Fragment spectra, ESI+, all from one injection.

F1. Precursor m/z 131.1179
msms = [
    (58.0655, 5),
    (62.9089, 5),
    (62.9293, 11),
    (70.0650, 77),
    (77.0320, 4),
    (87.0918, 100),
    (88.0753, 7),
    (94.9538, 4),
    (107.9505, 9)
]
Low-mass fragments fit 88.0753 C4H10NO+, 87.0918 C4H11N2+, 70.0650 C4H8N+. It comes off at 1235 s.

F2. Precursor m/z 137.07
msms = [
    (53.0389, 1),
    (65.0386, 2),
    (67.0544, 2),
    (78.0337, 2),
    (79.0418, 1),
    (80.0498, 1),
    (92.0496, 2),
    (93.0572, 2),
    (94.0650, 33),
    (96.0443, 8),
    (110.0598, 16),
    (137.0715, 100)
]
Low-mass fragments fit 96.0443 C5H6NO+, 94.0650 C6H8N+, 92.0496 C6H6N+, 78.0337 C5H4N+, 67.0544 C5H7+, 65.0386 C5H5+. It comes off at 1259 s.

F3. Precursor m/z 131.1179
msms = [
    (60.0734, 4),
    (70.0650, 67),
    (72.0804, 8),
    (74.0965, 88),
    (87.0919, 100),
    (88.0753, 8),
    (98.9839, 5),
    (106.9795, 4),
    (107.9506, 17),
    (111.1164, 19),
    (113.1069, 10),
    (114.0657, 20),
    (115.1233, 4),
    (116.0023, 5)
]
Low-mass fragments fit 113.1069 C6H13N2+, 88.0753 C4H10NO+, 87.0919 C4H11N2+, 74.0965 C4H12N+, 72.0804 C4H10N+, 70.0650 C4H8N+. It comes off at 1266 s.

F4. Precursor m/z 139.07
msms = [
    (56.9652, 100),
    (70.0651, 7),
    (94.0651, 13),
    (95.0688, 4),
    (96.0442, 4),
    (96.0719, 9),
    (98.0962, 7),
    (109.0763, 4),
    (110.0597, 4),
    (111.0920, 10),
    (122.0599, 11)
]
Low-mass fragments fit 70.0651 C4H8N+. It comes off at 1300 s.

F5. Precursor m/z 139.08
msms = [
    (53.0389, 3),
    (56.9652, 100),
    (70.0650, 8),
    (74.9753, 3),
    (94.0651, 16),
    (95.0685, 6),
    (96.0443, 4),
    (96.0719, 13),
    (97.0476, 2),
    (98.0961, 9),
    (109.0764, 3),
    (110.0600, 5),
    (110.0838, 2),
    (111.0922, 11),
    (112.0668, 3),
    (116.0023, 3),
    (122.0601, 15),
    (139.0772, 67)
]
No annotation. It comes off at 1303 s.

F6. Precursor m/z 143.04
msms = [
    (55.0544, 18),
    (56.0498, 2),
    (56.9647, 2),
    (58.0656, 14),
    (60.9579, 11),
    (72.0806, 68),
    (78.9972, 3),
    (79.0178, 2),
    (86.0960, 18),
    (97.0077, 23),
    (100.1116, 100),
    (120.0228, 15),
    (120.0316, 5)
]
No annotation. It comes off at 1311 s.

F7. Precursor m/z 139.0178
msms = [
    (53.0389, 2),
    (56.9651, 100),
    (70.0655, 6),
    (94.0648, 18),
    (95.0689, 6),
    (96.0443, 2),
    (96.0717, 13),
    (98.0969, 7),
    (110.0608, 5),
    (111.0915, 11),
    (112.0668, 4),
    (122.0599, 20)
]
Likely inorganic or metal-containing ion. It comes off at 1318 s.

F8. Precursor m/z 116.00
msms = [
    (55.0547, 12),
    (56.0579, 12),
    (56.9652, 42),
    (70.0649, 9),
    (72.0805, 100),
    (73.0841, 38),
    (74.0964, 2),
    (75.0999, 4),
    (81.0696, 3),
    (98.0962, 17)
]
No confident match or formula. It comes off at 1324 s.

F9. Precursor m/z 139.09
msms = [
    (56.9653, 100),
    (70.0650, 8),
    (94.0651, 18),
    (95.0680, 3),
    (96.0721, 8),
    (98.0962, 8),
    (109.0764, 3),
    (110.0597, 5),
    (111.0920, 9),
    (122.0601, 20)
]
Unassigned. It comes off at 1329 s.

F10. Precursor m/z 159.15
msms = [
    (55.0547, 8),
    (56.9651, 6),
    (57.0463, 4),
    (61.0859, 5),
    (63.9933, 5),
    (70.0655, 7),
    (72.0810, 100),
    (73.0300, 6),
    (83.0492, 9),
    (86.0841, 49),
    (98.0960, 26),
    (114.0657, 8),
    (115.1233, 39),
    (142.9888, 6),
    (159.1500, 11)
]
Low-mass fragments fit 115.1233 C6H15N2+, 98.0960 C6H12N+, 72.0810 C4H10N+, 70.0655 C4H8N+, 55.0547 C4H7+. It comes off at 1330 s.

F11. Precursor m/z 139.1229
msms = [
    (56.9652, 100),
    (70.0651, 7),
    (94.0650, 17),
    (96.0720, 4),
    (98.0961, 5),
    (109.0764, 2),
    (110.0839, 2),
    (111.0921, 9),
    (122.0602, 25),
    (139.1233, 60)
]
Low-mass fragments fit 111.0921 C6H11N2+, 94.0650 C6H8N+, 70.0651 C4H8N+. It comes off at 1335 s.

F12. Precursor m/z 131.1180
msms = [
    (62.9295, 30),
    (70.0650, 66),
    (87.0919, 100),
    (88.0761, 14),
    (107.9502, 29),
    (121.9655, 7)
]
Low-mass fragments fit 88.0761 C4H10NO+, 87.0919 C4H11N2+, 70.0650 C4H8N+. It comes off at 1360 s.

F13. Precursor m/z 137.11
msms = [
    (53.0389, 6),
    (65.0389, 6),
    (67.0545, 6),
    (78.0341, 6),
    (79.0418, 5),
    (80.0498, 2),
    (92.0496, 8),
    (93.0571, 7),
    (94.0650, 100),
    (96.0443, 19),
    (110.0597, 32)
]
Unknown. It comes off at 1364 s.

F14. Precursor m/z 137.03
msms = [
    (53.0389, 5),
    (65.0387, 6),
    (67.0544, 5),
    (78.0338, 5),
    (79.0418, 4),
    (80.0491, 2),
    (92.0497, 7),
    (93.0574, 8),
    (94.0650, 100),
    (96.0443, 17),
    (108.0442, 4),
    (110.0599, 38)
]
Low-mass fragments fit 92.0497 C6H6N+, 65.0387 C5H5+. It comes off at 1367 s.

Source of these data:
Species: Homo sapiens
Acquired on: Q Exactive
Preparation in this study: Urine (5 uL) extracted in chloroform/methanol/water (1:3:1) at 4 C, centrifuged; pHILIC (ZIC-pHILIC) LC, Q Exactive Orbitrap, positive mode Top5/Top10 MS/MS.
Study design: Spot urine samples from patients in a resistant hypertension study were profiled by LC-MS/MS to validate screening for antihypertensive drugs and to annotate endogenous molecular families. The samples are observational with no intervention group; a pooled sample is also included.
This injection: smoking: NonSmoker; material: urine; extract: chloroform/methanol/water (1:3:1); clinical group: resistant hypertension patients; method: pHILIC, Q Exactive, positive mode MS/MS
Study: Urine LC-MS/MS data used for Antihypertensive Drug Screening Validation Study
